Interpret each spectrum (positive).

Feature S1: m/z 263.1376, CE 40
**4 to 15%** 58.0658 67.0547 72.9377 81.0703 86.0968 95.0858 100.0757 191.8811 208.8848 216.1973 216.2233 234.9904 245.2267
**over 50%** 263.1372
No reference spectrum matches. No confident formula. Small ions: 100.0757 C5H10NO+, 95.0858 C7H11+, 86.0968 C5H12N+, 81.0703 C6H9+, 67.0547 C5H7+, 58.0658 C3H8N+. Often a marker: 86.0968 (leucine or isoleucine immonium); isomers are possible. The spectrum may be mixed. Elutes at 224 s.

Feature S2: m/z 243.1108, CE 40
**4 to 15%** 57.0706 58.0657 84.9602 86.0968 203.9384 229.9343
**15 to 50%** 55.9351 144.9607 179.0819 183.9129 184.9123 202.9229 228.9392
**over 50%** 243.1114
Ion formula C12H16N2NaO2+; adduct and structure open. This ion alone may not settle the call. The spectrum may be mixed. Elutes at 224 s.

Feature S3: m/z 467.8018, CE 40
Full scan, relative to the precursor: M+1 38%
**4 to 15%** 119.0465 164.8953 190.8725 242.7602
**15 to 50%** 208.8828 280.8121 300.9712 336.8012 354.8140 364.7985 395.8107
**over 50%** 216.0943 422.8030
Likely inorganic or metal-containing ion. Elutes at 224 s.

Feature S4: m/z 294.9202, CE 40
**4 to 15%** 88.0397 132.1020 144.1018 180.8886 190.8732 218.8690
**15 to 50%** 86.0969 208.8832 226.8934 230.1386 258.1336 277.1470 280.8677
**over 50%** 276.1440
Likely inorganic or metal-containing ion. This scan alone may not settle the call. The spectrum may be mixed. Elutes at 224 s.

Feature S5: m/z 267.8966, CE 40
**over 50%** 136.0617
Likely inorganic or metal-containing ion. This scan alone may not settle the call. The spectrum may be mixed. Elutes at 224 s.

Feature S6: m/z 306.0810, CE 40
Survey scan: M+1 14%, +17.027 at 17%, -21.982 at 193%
**up to 4%** 55.9350 98.0602 234.9895
**4 to 15%** 219.1122
**15 to 50%** 306.0815 [C10H13N5NaO5+ (precursor)]
**over 50%** 174.0385 [C5H5N5NaO+]
Likely Guanosine, Nc1nc2c(ncn2C2OC(CO)C(O)C2O)c(=O)[nH]1 or a close isomer (C10H13N5O5, [M+Na]+). Likely class: Purine nucleosides. Elutes at 225 s.
Structure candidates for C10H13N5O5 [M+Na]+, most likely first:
- Guanosine, Nc1nc2c(ncn2C2OC(CO)C(O)C2O)c(=O)[nH]1 0.38
- none of these 0.62

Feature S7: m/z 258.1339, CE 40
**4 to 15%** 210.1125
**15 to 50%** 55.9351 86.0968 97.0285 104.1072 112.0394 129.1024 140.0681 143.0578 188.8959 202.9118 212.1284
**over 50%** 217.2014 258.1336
Ion formula probably C12H20NO5+. This ion alone may not settle the call. The spectrum may be mixed. Elutes at 225 s.

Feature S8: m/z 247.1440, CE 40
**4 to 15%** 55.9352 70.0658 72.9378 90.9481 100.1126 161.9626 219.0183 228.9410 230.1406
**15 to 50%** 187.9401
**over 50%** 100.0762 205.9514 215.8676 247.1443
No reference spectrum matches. No confident formula. Small ions: 100.1126 C6H14N+, 100.0762 C5H10NO+, 70.0658 C4H8N+. Often a marker: 70.0658 (proline immonium); isomers are possible. The spectrum may be mixed. Elutes at 225 s.

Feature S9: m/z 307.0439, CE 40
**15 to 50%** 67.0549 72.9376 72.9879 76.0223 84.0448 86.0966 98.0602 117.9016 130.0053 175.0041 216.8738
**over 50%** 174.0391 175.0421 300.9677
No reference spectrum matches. No confident formula. Small ions: 98.0602 C5H8NO+, 86.0966 C5H12N+, 84.0448 C4H6NO+, 67.0549 C5H7+. Often a marker: 86.0966 (leucine or isoleucine immonium), 84.0448 (glutamate or glutamine fragment); isomers are possible. The spectrum may be mixed. Elutes at 225 s.

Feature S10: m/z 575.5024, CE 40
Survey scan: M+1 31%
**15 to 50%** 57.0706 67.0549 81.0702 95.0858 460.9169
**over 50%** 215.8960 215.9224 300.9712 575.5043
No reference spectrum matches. No confident formula. Small ions: 95.0858 C7H11+, 81.0702 C6H9+, 67.0549 C5H7+, 57.0706 C4H9+. Elutes at 225 s.

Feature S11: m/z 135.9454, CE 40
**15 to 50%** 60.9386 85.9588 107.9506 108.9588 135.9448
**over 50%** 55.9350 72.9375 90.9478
Likely inorganic or metal-containing ion. The spectrum may be mixed. Elutes at 225 s.

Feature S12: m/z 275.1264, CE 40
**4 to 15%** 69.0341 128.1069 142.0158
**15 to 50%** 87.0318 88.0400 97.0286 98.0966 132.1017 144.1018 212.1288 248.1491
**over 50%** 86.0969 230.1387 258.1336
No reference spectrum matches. No confident formula. Small ions: 98.0966 C6H12N+, 97.0286 C5H5O2+, 88.0400 C3H6NO2+, 86.0969 C5H12N+, 69.0341 C4H5O+. Often a marker: 86.0969 (leucine or isoleucine immonium); isomers are possible. The spectrum may be mixed. Elutes at 225 s.

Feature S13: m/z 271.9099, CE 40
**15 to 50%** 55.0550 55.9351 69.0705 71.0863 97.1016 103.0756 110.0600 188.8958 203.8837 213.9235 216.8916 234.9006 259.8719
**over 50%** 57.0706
Likely inorganic or metal-containing ion. The spectrum may be mixed. Elutes at 225 s.

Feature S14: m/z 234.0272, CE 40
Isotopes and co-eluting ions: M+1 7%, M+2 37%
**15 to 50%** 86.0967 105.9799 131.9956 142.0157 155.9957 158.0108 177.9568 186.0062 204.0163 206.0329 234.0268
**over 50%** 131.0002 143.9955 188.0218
Likely nickel adduct ion: NiC7H14NO4+. Elutes at 226 s.

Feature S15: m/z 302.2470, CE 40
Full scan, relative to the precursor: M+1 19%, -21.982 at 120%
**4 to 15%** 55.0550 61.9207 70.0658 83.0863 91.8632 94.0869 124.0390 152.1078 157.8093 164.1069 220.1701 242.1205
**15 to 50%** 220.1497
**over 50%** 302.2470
Ion formula probably C20H32NO+. This scan alone may not settle the call. Elutes at 226 s.

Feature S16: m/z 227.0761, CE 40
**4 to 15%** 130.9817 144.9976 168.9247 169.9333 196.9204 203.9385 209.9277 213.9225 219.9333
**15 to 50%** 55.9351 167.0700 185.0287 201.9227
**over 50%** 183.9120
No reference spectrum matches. No confident formula. The spectrum may be mixed. Elutes at 226 s.

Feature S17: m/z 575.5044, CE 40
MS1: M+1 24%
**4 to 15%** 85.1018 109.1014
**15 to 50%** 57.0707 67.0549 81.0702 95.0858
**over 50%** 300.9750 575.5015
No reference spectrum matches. No confident formula. Small ions: 109.1014 C8H13+, 95.0858 C7H11+, 85.1018 C6H13+, 81.0702 C6H9+, 67.0549 C5H7+, 57.0707 C4H9+. Elutes at 226 s.

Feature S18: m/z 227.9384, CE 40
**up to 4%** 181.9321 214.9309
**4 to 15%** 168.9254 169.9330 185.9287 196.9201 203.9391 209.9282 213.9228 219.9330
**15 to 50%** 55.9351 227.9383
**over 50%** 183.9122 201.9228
Likely inorganic or metal-containing ion. Elutes at 227 s.

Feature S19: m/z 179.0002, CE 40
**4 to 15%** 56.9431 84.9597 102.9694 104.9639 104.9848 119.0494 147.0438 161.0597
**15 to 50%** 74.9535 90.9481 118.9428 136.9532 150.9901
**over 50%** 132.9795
Likely inorganic or metal-containing ion. The spectrum may be mixed. Elutes at 227 s.

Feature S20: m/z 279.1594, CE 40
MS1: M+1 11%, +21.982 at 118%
**4 to 15%** 57.0706 [C4H9+] 67.0548 [C5H7+] 72.9376 81.0704 [C6H9+] 84.9600 174.9010 206.8885 208.8835 216.7775 248.9011 251.0699 262.8885
**15 to 50%** 216.8028
**over 50%** 149.0234 [C8H5O3+]
Likely formula C16H22O4 ([M+H]+, ion C16H23O4+). Likely class: Benzene and substituted derivatives. Elutes at 227 s.
Structure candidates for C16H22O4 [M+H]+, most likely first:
- Dibutyl phthalate, CCCCOC(=O)c1ccccc1C(=O)OCCCC 0.19
- Diisobutyl phthalate, CC(C)COC(=O)c1ccccc1C(=O)OCC(C)C 0.07
- Octyl hydrogen phthalate, CCCCCCCCOC(=O)c1ccccc1C(=O)O 0.06
- none of these 0.68

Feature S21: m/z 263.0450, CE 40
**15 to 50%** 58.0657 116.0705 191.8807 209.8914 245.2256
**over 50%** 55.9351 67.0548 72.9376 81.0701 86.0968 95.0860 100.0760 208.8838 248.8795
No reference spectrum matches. No confident formula. Small ions: 116.0705 C5H10NO2+, 100.0760 C5H10NO+, 67.0548 C5H7+, 58.0657 C3H8N+. The spectrum may be mixed. Elutes at 227 s.

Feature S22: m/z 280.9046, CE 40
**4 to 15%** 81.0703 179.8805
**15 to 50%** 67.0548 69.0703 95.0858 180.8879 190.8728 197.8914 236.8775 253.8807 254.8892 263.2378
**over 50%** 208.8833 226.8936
Likely inorganic or metal-containing ion. The spectrum may be mixed. Elutes at 227 s.

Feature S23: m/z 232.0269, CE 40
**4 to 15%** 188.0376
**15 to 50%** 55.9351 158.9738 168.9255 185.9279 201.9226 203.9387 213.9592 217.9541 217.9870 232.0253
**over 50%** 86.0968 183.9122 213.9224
Likely inorganic or metal-containing ion. The spectrum may be mixed. Elutes at 227 s.

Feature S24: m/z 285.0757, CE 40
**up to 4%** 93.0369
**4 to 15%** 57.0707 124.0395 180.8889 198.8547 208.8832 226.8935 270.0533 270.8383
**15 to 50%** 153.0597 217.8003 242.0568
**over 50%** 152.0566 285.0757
Ion formula probably C16H13O5+. This spectrum alone may not be enough to confirm it. Much of the strong signal is not assigned to this ion. The spectrum may be mixed. Elutes at 227 s.

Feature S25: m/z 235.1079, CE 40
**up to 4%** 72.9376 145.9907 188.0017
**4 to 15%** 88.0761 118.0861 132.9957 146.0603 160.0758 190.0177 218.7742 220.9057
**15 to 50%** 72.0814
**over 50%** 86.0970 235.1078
Likely formula C12H14N2O3 ([M+H]+, ion C12H15N2O3+). The spectrum may be mixed. Elutes at 228 s.

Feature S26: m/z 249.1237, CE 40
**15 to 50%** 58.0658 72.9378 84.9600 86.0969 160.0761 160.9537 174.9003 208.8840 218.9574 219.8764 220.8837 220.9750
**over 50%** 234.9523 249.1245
Likely inorganic or metal-containing ion. The spectrum may be mixed. Elutes at 228 s.

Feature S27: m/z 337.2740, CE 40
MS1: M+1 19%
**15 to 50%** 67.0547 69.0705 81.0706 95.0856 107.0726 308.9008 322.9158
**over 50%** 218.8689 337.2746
Ion formula C21H37O3+; adduct and structure open. Elutes at 228 s.

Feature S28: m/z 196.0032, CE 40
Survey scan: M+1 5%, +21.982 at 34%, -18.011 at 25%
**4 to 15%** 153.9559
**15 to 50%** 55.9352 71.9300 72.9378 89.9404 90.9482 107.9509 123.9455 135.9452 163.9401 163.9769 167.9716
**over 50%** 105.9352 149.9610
Likely inorganic or metal-containing ion. Elutes at 228 s.

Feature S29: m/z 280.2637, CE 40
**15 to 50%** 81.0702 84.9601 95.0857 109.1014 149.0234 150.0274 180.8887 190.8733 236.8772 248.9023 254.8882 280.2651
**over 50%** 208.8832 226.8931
Ion formula probably C18H34NO+. This spectrum alone may not be enough to confirm it. Much of the strong signal is not assigned to this ion. The spectrum may be mixed. Elutes at 228 s.

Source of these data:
Source: Triticum aestivum
Instrument: Thermo Q Exactive HF-X Orbitrap
Material: grain
Strain: Zhoumai 22
Extract: 80% methanol
Method: positive polarity, C18
Sample: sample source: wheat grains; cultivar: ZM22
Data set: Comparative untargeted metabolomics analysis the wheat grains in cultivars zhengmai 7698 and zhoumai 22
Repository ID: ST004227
